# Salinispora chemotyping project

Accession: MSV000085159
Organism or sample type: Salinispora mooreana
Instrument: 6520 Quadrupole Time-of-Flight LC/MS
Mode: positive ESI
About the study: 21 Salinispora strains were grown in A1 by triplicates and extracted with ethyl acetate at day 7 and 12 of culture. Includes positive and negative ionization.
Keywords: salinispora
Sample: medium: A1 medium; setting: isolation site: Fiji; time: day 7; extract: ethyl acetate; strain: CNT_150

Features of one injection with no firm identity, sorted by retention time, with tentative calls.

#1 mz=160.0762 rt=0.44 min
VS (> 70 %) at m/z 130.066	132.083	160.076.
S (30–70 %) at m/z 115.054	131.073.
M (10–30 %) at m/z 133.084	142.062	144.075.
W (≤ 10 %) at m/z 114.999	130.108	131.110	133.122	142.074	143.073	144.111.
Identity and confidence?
Precursor loses CH2O to 130.066, CH3NO to 115.054. The ion is C10H10NO+. This scan alone may not settle the call. Confidence 0.98.

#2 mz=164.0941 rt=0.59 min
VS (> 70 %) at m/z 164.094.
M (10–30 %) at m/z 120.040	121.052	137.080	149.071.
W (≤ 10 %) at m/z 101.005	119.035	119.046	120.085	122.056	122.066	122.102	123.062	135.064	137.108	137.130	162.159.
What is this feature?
Precursor loses C2H7N to 119.035. Tentative composition C7H10N5+. This scan alone may not settle the call.

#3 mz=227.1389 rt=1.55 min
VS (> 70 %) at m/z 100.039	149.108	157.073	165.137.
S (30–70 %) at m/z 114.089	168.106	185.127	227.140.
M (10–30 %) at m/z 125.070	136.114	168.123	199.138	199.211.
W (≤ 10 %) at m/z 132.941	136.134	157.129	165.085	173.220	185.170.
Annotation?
Precursor loses C2H2O to 185.127. The ion is C11H19N2O3+. Class: Carboxylic acids and derivatives. This scan alone may not settle the call. Confidence 0.94.

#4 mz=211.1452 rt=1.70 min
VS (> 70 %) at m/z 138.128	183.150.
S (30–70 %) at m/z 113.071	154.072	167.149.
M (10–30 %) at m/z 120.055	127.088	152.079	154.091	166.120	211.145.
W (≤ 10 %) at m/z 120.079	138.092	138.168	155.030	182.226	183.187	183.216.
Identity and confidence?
Precursor loses CO to 183.150. Fragment formulas: 183.150 C10H19N2O+, 138.128 C9H16N+, 113.071 C5H9N2O+. Ion C11H19N2O2+, likely [M+H]+ of C11H18N2O2; structure open. Confidence 0.86.
Ranked candidates for C11H18N2O2 [M+H]+: Cyclo(proline-leucine), CC(C)CC1NC(=O)C2CCCN2C1=O (0.39); CCCC1NC(=O)C2CC(C)CN2C1=O (0.05); not listed (0.56)

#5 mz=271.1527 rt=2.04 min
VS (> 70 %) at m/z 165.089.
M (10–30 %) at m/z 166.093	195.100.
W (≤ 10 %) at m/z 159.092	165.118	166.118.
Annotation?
No annotation.

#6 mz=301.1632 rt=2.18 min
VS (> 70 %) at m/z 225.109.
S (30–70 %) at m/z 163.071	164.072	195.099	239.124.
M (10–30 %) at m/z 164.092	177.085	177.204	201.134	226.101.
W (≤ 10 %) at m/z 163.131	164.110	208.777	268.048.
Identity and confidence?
Ion C11H21N6O4+, likely [M+H]+ of C11H20N6O4; structure open. This scan alone may not settle the call. Confidence 0.88.
Ranked candidates: COCNc1nc(N(CO)COC)nc(N(CO)COC)n1 as [M+H-H2O]+ (0.15); COCNc1nc(NC(C)=O)nc(N(COC)COC)n1 as [M+H]+ (0.06); COCN(CO)c1nc(NCO)nc(N(COC)COC)n1 as [M+H-H2O]+ (0.05); COCNc1nc(N(C)COC)nc(N(C=O)COC)n1 as [M+H]+ (0.03); not listed (0.71)

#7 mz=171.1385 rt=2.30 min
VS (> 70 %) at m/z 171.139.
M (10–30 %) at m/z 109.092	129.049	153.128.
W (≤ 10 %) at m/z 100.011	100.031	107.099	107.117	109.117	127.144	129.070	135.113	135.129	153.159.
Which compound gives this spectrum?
Precursor loses H2O to 153.128. Ion C10H19O2+, likely [M+H]+ of C10H18O2; structure open.

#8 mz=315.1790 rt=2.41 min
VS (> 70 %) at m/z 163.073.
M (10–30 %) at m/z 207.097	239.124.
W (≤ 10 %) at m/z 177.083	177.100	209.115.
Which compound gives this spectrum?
No confident match or formula.

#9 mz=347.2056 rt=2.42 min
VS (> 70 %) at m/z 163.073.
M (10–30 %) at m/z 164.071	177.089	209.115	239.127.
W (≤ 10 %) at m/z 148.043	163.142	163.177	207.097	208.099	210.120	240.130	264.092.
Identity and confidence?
Main product ions: 164.071 C9H10NO2+, 163.073 C6H7N6+. [M+H]+ of C13H26N6O5; best candidate, uncertain: COCNc1nc(N(COC)COC)nc(N(COC)COC)n1. Confidence 0.68.
Ranked candidates for C13H26N6O5 [M+H]+: COCNc1nc(N(COC)COC)nc(N(COC)COC)n1 (0.68); not listed (0.32)

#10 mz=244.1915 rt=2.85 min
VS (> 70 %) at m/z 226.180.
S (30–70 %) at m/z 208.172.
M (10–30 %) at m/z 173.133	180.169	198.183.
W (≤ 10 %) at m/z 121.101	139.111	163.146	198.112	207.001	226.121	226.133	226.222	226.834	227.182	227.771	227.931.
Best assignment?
Precursor loses H2O to 226.180. Tentative composition C13H26NO3+. This scan alone may not settle the call. Confidence 0.78.

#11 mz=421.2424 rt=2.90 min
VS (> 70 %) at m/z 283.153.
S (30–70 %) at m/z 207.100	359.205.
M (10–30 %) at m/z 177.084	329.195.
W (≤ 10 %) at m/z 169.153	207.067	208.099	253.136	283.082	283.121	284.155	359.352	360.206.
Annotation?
Fragment formulas: 359.205 C14H27N6O5+, 207.100 C12H15O3+. [M+H]+ of C16H32N6O7, probably COCOCN(COC)c1nc(N(COC)COC)nc(N(COC)COC)n1. Class: Organonitrogen compounds. Confidence 0.74.
Ranked candidates for C16H32N6O7 [M+H]+: COCOCN(COC)c1nc(N(COC)COC)nc(N(COC)COC)n1 (0.74); not listed (0.26)

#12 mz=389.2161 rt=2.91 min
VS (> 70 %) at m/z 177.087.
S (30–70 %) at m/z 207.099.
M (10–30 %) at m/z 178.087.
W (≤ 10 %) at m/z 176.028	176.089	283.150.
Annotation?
Peaks explained: 207.099 C8H11N6O+, 178.087 C10H12NO2+. Ion C15H29N6O6+, likely [M+H]+ of C15H28N6O6; structure open. Confidence 0.87.
Ranked candidates for C15H28N6O6 [M+H]+: COCN(COC)c1nc(N(COC)COC)nc(N2COC(C)OC2)n1 (0.10); COCN(COC)c1nc(N(COC)COC)nc(N(COC)C(C)=O)n1 (in silico) (0.03); not listed (0.87)

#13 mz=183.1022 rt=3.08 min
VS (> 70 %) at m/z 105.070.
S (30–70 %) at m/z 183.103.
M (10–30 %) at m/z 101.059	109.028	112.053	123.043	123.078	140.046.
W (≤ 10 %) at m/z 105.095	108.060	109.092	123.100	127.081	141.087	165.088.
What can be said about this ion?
Ranked ion formulas (unconfirmed): C10H15O3+ (score 0.72, explains 53%). If right, neutral C10H14O3, [M+H]+. Assuming C10H15O3+: fragments: 109.028 C6H5O2+, 105.070 C8H9+.

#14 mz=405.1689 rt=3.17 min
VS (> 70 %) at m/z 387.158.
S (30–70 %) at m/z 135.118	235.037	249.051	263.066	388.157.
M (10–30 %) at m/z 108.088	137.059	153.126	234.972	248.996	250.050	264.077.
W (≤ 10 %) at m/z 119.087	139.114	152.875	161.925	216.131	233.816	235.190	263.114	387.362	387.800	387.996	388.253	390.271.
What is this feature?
Precursor loses H2O to 387.158. Low-mass fragments fit 135.118 C10H15+.

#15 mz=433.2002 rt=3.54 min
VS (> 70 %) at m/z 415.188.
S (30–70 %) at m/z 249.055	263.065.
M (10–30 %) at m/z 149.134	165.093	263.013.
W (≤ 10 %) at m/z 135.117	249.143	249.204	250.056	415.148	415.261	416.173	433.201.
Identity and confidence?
Precursor loses H2O to 415.188. Low-mass fragments fit 135.117 C10H15+.

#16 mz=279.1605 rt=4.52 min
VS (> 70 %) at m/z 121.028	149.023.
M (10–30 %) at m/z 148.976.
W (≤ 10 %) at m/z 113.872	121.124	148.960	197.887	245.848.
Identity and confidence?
Fragments: 149.023 C8H5O3+, 121.028 C7H5O2+. Tentatively Dibutyl phthalate, CCCCOC(=O)c1ccccc1C(=O)OCCCC or a related isomer (C16H22O4, [M+H]+). Confidence 0.53.
Ranked candidates for C16H22O4 [M+H]+: Dibutyl phthalate, CCCCOC(=O)c1ccccc1C(=O)OCCCC (0.53); Diisobutyl phthalate, CC(C)COC(=O)c1ccccc1C(=O)OCC(C)C (0.12); MEHP, CCCCC(CC)COC(=O)c1ccccc1C(=O)O (0.05); 2-Methyl butyl propyl phthalate, CCCOC(=O)c1ccccc1C(=O)OCC(C)CC (0.05); not listed (0.25)

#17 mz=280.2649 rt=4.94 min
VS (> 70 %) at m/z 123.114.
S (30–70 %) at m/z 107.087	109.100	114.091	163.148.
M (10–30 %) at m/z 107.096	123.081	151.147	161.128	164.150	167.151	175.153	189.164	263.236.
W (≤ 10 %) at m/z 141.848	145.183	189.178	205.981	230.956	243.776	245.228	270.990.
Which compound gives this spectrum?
Precursor loses NH3 to 263.236. Ion C18H34NO+, likely [M+H]+ of C18H33NO; structure open.

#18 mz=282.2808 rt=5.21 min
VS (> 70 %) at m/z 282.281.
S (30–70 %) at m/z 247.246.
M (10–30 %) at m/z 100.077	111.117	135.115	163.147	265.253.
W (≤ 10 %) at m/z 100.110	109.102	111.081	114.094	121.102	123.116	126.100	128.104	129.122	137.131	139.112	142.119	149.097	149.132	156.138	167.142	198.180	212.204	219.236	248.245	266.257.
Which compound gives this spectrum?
Precursor loses NH3 to 265.253. Peaks explained: 265.253 C18H33O+, 111.117 C8H15+, 100.077 C5H10NO+. The ion is C18H36NO+.

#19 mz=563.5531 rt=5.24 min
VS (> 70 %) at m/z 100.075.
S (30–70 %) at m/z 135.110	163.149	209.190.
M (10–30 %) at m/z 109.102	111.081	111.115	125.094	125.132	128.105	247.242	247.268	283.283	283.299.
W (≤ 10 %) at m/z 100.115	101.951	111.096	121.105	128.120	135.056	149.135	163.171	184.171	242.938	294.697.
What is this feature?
Ion C36H71N2O2+, likely [2M+H]+ of C18H35NO; structure open. Another ion of the same compound would help confirm this. Confidence 0.86.
